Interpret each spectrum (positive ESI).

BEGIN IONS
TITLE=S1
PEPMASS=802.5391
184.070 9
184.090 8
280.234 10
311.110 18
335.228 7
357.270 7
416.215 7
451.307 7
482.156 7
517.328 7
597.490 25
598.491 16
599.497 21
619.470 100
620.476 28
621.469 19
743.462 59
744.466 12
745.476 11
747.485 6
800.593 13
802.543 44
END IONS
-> A weak lead: PC 38:7;O, C46H78NO9P, [M+H-H2O]+. (p = 0.58). Observed at 600 s.

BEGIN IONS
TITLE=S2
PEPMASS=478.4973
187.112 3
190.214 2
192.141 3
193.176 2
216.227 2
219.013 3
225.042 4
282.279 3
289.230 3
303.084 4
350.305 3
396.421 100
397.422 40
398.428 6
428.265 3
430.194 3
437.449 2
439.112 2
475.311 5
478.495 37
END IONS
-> Ion formula probably C32H64NO+. A better scan would help confirm this. (p = 0.74). Observed at 604 s.

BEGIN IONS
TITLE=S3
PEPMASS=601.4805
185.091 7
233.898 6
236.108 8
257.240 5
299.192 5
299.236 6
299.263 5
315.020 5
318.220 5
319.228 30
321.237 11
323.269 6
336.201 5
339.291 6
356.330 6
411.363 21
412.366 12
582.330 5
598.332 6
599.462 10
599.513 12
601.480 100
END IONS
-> Ion formula probably C36H66NaO5+. Another ion of the same compound would help confirm this. Observed at 608 s.

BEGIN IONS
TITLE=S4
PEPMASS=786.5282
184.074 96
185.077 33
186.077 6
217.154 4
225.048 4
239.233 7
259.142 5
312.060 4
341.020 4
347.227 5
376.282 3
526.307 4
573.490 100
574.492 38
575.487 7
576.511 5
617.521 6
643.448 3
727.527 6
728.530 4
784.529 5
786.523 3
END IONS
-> Likely the lipid PS 36:3 (C42H76NO10P, [M+H]+). (p = 0.85). Observed at 608 s.

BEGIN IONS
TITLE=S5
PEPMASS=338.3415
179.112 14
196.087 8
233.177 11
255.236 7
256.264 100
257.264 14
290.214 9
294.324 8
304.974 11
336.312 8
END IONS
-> Ion formula probably C22H44NO+. (p = 0.79). Observed at 609 s.
Structure candidates for C22H43NO [M+H]+, most likely first: N-cyclohexylhexadecanamide, CCCCCCCCCCCCCCCC(=O)NC1CCCCC1: 0.12; not listed: 0.88

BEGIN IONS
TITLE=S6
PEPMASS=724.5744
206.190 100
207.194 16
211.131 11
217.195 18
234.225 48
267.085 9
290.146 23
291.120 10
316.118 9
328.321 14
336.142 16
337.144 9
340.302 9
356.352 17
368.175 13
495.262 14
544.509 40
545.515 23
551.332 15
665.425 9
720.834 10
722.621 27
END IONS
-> Likely the lipid HexCer 36:3;O2 (C42H77NO8, [M+H]+). A better scan would help confirm this. (p = 0.77). Observed at 610 s.

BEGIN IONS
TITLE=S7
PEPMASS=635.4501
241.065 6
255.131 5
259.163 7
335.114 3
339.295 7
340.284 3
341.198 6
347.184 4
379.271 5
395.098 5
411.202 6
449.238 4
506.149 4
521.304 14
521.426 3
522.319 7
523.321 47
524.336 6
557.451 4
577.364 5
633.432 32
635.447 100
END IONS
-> Ion formula probably C35H64NaO8+. Another ion of the same compound would help confirm this. Observed at 610 s.

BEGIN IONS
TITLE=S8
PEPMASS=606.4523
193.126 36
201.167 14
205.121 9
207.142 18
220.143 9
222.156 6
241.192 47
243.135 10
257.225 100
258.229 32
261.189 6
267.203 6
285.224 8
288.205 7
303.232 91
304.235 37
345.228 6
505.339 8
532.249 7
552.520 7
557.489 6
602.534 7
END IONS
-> Ion formula probably C39H60NO4+. A better scan would help confirm this. Observed at 611 s.

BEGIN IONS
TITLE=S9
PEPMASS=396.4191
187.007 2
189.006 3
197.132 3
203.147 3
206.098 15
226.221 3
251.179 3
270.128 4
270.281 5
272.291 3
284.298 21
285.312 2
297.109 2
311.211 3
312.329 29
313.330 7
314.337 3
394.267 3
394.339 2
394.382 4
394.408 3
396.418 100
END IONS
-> Ion formula probably C26H54NO+. A better scan would help confirm this. Observed at 620 s.

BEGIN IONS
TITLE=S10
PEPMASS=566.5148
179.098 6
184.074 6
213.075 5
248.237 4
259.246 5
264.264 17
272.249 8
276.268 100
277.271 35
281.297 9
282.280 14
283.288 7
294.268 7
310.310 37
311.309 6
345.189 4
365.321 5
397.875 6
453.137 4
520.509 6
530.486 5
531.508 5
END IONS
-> Ion formula probably C35H68NO4+. (p = 0.84). Observed at 622 s.

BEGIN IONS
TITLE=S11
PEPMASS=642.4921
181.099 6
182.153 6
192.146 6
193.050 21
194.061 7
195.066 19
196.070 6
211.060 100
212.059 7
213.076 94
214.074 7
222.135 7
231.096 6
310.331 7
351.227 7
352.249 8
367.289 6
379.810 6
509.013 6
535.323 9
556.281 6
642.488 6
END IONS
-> Ion C36H68NO8+, likely [M+NH4]+ of C36H64O8; structure open. Another ion of the same compound would help confirm this. (p = 0.74). Observed at 623 s.

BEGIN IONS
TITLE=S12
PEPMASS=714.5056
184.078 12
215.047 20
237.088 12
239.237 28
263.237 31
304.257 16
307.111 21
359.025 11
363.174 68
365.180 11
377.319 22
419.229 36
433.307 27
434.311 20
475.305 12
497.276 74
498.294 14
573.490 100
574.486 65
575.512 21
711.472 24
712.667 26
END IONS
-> The ion is C39H73NO8P+. Observed at 624 s.

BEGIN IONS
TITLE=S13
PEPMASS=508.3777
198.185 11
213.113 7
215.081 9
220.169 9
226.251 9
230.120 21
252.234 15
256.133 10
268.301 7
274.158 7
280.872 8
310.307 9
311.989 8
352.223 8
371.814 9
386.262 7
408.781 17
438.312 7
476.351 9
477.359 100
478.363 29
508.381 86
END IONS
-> Ion formula probably C33H50NO3+. Another ion of the same compound would help confirm this. (p = 0.54). Observed at 626 s.

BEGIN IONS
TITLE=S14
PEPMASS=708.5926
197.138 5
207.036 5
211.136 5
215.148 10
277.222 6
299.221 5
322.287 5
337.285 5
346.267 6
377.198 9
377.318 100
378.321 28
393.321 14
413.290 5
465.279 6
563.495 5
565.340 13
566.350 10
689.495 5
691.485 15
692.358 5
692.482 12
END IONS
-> Ion formula probably C46H78NO4+. A better scan would help confirm this. (p = 0.77). Observed at 627 s.

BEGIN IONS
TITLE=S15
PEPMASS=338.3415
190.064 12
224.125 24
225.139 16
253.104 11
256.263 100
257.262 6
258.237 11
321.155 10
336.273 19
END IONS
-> The ion is C22H44NO+. A better scan would help confirm this. Observed at 627 s.

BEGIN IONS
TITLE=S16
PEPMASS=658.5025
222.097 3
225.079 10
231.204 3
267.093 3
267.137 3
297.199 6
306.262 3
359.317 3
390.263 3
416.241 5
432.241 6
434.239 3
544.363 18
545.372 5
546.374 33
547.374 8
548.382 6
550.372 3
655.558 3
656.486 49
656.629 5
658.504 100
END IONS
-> Ion formula probably C38H69NNaO6+. Another ion of the same compound would help confirm this. Observed at 628 s.

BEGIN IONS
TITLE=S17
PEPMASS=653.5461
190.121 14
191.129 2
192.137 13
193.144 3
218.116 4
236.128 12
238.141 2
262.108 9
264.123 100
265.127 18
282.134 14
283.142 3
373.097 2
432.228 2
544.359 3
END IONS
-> Ion formula probably C38H73N2O6+. Another ion of the same compound would help confirm this. (p = 0.73). Observed at 631 s.

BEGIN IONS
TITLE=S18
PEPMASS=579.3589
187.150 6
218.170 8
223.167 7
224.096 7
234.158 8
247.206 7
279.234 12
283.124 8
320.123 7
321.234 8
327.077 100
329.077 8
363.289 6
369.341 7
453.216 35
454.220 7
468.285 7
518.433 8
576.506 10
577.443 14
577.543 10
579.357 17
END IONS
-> Ion formula probably C36H52O4P+. (p = 0.82). Observed at 632 s.
Structure candidates for C36H51O4P [M+H]+, most likely first: bis(2-nonylphenyl) phenyl phosphate, CCCCCCCCCc1ccccc1OP(=O)(Oc1ccccc1)Oc1ccccc1CCCCCCCCC: 0.19; bis(4-nonylphenyl) phenyl phosphate, CCCCCCCCCc1ccc(OP(=O)(Oc2ccccc2)Oc2ccc(CCCCCCCCC)cc2)cc1: 0.09; tris[2-(2-methylpentan-2-yl)phenyl] phosphate, CCCC(C)(C)c1ccccc1OP(=O)(Oc1ccccc1C(C)(C)CCC)Oc1ccccc1C(C)(C)CCC: 0.03; not listed: 0.69

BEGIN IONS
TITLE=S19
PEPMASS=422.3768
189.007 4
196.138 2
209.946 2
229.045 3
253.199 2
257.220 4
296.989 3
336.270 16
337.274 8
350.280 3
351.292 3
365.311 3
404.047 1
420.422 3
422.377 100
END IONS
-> Ion formula probably C30H48N+. A better scan would help confirm this. Observed at 633 s.

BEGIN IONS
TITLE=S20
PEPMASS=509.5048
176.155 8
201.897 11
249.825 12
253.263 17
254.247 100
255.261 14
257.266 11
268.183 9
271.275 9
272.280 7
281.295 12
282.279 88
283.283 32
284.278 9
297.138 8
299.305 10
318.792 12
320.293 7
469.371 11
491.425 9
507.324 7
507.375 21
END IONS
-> Ion formula probably C32H65N2O2+. A better scan would help confirm this. (p = 0.75). Observed at 635 s.
Structure candidates for C32H64N2O2 [M+H]+, most likely first: N-[2-(tetradecanoylamino)ethyl]hexadecanamide, CCCCCCCCCCCCCCCC(=O)NCCNC(=O)CCCCCCCCCCCCC: 0.07; N-[4-(tetradecanoylamino)butyl]tetradecanamide, CCCCCCCCCCCCCC(=O)NCCCCNC(=O)CCCCCCCCCCCCC: 0.03; not listed: 0.90

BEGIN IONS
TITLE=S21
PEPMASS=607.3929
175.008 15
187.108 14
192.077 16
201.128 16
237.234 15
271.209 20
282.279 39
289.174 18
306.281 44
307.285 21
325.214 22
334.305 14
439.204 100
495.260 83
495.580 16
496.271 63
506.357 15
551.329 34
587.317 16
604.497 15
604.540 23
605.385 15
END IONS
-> Precursor loses C4H8 to 551.329. Ion formula probably C38H56O4P+. A better scan would help confirm this. Much of the strong signal is not assigned to this ion. Observed at 637 s.

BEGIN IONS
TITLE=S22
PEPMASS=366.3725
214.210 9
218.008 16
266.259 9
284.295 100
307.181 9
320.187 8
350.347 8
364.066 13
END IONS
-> Ion formula probably C24H48NO+. (p = 0.84). Observed at 638 s.

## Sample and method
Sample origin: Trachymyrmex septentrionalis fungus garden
MS platform: maXis
Material: fungus garden
Extract: dichloromethane/methanol
Method: C18 reversed phase, ESI, maXis Q-TOF
Study: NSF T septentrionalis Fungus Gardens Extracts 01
